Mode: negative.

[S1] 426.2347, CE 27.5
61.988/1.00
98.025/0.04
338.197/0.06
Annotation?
Formula candidates: C18H36NO10-, score 0.79. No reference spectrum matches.

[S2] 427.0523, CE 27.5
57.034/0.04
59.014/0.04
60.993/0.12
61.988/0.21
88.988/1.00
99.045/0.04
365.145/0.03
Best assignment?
No confident formula. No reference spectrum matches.

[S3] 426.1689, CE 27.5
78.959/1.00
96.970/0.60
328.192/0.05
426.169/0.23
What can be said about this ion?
Formula candidates: C20H29NO7P-, score 0.47. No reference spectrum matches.

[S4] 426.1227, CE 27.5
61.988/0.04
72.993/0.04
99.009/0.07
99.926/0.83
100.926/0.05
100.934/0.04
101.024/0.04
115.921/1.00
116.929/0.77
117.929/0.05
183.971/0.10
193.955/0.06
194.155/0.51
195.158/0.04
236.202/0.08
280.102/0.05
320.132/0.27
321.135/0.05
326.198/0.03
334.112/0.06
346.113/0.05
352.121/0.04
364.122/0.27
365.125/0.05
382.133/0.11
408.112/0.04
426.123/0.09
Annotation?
Neutral losses: CO2 to 382.133. Fragments with one fitting formula: 99.009 C4H3O3-. No confident formula. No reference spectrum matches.

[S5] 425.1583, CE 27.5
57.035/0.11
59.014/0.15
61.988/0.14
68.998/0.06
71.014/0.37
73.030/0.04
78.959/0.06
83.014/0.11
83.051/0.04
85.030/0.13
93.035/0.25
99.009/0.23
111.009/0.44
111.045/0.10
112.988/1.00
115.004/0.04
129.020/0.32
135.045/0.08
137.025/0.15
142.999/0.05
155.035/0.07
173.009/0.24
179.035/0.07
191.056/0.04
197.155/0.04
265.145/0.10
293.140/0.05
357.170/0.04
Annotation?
Formula candidates: C17H30O10P-, score 0.64; C24H25O7-, score 0.22. Assuming C17H30O10P-: main product ions: 293.140 C16H21O5-, 265.145 C15H21O4-, 197.155 C12H21O2-, 191.056 C7H11O6-, 179.035 C9H7O4-, 173.009 C6H5O6-, 155.035 C7H7O4-, 142.999 C5H3O5-, 137.025 C7H5O3-, 135.045 C8H7O2-, 129.020 C5H5O4-, 115.004 C4H3O4-, 112.988 C4HO4-, 111.045 C6H7O2-, 111.009 C5H3O3-, 99.009 C4H3O3-, 93.035 C6H5O-, 85.030 C4H5O2-, 83.051 C5H7O-, 83.014 C4H3O2-, 78.959 O3P-, 73.030 C3H5O2-, 71.014 C3H3O2-, 68.998 C3HO2-, 59.014 C2H3O2-, 57.035 C3H5O-. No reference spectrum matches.

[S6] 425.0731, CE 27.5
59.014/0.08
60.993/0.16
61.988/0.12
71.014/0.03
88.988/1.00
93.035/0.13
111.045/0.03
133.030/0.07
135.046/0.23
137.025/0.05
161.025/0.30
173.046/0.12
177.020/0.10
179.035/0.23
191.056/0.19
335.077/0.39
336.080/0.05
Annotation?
Formula candidates: C18H17O12-, score 0.63; C19H13N4O8-, score 0.36. Assuming C18H17O12-: peaks explained: 335.077 C16H15O8-, 191.056 C7H11O6-, 179.035 C9H7O4-, 177.020 C9H5O4-, 173.046 C7H9O5-, 161.025 C9H5O3-, 137.025 C7H5O3-, 135.046 C8H7O2-, 133.030 C8H5O2-, 93.035 C6H5O-, 88.988 C2HO4-, 60.993 CHO3-, 59.014 C2H3O2-. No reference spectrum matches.

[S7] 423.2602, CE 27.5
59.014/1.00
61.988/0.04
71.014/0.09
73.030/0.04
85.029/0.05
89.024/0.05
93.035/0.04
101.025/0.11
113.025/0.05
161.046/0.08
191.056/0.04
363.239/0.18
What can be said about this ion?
Neutral losses: C2H4O2 to 363.239. Formula candidates: C20H39O9-, score 0.78; C21H35N4O5-, score 0.09. Assuming C20H39O9-: fragment formulas: 363.239 C18H35O7-, 161.046 C6H9O5-, 113.025 C5H5O3-, 101.025 C4H5O3-, 89.024 C3H5O3-, 85.029 C4H5O2-, 71.014 C3H3O2-, 59.014 C2H3O2-. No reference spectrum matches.

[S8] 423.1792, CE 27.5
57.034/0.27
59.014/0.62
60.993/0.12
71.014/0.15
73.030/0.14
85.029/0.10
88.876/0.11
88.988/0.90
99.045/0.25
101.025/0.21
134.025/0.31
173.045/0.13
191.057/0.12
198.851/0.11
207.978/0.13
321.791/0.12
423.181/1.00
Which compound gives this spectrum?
Fragments with one fitting formula: 101.025 C4H5O3-, 99.045 C5H7O2-, 85.029 C4H5O2-, 73.030 C3H5O2-, 71.014 C3H3O2-, 59.014 C2H3O2-, 57.034 C3H5O-. No confident formula. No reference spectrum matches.

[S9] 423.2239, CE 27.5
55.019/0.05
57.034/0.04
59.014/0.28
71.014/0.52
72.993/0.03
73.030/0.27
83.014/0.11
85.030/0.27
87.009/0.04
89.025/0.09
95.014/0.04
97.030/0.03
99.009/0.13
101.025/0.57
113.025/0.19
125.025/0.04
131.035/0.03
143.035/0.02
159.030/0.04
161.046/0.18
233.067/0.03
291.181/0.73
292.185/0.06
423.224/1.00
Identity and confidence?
Tentatively CCCCCCCCOC1OC(COC2OCC(O)C(O)C2O)C(O)C(O)C1O or a related isomer (C19H36O10, [M-H]-). Confidence 0.70.
Assigned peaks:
423.224 C19H35O10- precursor
291.181 C14H27O6- loss of C5H8O4
161.046 C6H9O5-
159.030 C6H7O5-
131.035 C5H7O4-
125.025 C6H5O3-
113.025 C5H5O3-
101.025 C4H5O3-
99.009 C4H3O3-
95.014 C5H3O2-
89.025 C3H5O3-
87.009 C3H3O3-
85.030 C4H5O2-
83.014 C4H3O2-
73.030 C3H5O2-
71.014 C3H3O2-
59.014 C2H3O2-
57.034 C3H5O-
55.019 C3H3O-

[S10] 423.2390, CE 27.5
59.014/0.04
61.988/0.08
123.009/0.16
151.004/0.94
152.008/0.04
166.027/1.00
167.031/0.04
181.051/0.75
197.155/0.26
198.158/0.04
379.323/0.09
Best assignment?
Best ion formula, uncertain: C23H35O7-. Confidence 0.70.
Assigned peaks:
197.155 C12H21O2-
181.051 C9H9O4-
166.027 C8H6O4-•

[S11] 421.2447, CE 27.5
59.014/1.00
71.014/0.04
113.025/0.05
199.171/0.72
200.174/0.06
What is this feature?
Formula candidates: C20H37O9-, score 0.66; C21H33N4O5-, score 0.34. Assuming C20H37O9-: main product ions: 199.171 C12H23O2-, 113.025 C5H5O3-, 71.014 C3H3O2-, 59.014 C2H3O2-. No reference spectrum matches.

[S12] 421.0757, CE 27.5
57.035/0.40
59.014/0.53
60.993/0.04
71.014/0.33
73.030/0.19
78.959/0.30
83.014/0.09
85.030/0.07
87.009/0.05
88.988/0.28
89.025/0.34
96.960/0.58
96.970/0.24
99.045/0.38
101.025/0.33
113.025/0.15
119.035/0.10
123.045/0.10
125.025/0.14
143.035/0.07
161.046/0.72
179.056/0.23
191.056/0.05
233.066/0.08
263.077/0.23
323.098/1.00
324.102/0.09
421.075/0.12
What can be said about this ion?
Neutral losses: C12H20O10 to 96.970. Fragments with one fitting formula: 161.046 C6H9O5-, 125.025 C6H5O3-, 123.045 C7H7O2-, 113.025 C5H5O3-, 101.025 C4H5O3-, 99.045 C5H7O2-, 89.025 C3H5O3-, 85.030 C4H5O2-, 83.014 C4H3O2-, 73.030 C3H5O2-, 71.014 C3H3O2-, 59.014 C2H3O2-, 57.035 C3H5O-. Commonly read as 161.046 (hexose fragment), 89.025 (lactate), though other structures fit. No confident formula. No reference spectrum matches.

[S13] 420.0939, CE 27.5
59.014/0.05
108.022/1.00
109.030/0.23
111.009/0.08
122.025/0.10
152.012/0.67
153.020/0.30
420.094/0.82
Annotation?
Formula candidates: C19H18NO10-, score 0.79; C20H22NO5S2-, score 0.21. If right, neutral C19H19NO10, [M-H]-. Assuming C19H18NO10-: fragment formulas: 153.020 C7H5O4-, 122.025 C6H4NO2-, 111.009 C5H3O3-, 109.030 C6H5O2-, 59.014 C2H3O2-. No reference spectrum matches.

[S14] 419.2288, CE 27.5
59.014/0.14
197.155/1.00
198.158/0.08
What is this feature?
Best ion formula, uncertain: C20H35O9-. Confidence 0.86.
Assigned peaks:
197.155 C12H21O2-
59.014 C2H3O2-

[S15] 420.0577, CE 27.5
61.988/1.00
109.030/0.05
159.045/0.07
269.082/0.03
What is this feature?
Formula candidates: C18H14NO11-, score 0.54; C19H18NO6S2-, score 0.34. Assuming C18H14NO11-: peaks explained: 159.045 C10H7O2-, 109.030 C6H5O2-. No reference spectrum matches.

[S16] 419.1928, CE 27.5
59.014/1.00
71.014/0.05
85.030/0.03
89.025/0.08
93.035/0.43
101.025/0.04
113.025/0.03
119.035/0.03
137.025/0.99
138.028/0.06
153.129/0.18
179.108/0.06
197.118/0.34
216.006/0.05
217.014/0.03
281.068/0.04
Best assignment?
Formula candidates: C20H27N4O6-, score 0.54; C19H31O10-, score 0.45. If right, neutral C20H28N4O6, [M-H]-. Assuming C20H27N4O6-: peaks explained: 197.118 C11H17O3-, 179.108 C11H15O2-, 153.129 C10H17O-, 137.025 C7H5O3-, 93.035 C6H5O-, 89.025 C3H5O3-, 71.014 C3H3O2-, 59.014 C2H3O2-. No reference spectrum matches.

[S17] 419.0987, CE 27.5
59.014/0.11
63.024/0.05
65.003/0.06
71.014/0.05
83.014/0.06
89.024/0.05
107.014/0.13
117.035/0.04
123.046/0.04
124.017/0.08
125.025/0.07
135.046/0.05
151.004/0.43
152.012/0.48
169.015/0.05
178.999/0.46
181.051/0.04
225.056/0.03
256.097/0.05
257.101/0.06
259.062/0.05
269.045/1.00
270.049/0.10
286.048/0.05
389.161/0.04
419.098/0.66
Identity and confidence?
Tentatively Tetrahydoxy-flavanone pentoside, O=C1c2c(O)cc(O)cc2OC(c2ccc(O)cc2)C1OC1OCC(O)C(O)C1O or a related isomer (C20H20O10, [M-H]-). Confidence 0.52.
Assigned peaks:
419.098 C20H19O10- precursor
269.045 C15H9O5- loss of C5H10O5
259.062 C14H11O5- loss of C6H8O5
169.015 C7H5O5-
152.012 C7H4O4-•
135.046 C8H7O2-
125.025 C6H5O3-
123.046 C7H7O2-
89.024 C3H5O3-
83.014 C4H3O2-
71.014 C3H3O2-
65.003 C4HO-
63.024 C5H3-
59.014 C2H3O2-

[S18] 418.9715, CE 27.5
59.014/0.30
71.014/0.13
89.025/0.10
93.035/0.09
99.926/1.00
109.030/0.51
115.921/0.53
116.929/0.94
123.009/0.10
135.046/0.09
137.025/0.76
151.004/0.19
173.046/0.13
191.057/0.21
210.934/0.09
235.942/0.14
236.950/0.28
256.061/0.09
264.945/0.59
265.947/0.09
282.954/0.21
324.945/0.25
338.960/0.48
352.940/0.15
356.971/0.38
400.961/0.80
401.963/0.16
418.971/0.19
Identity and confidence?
Likely inorganic or metal-containing ion. Confidence 0.65.

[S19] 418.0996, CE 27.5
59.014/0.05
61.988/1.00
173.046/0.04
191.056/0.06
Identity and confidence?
Formula candidates: C16H20NO12-, score 0.69. Assuming C16H20NO12-: assigned ions: 191.056 C7H11O6-, 173.046 C7H9O5-, 59.014 C2H3O2-. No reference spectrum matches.

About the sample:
Species named by the depositors: Houttuynia cordata
MS platform: Q Exactive
Dataset: Reference metabolome of Houttuynia cordata, several tissues, redundant spectra removed
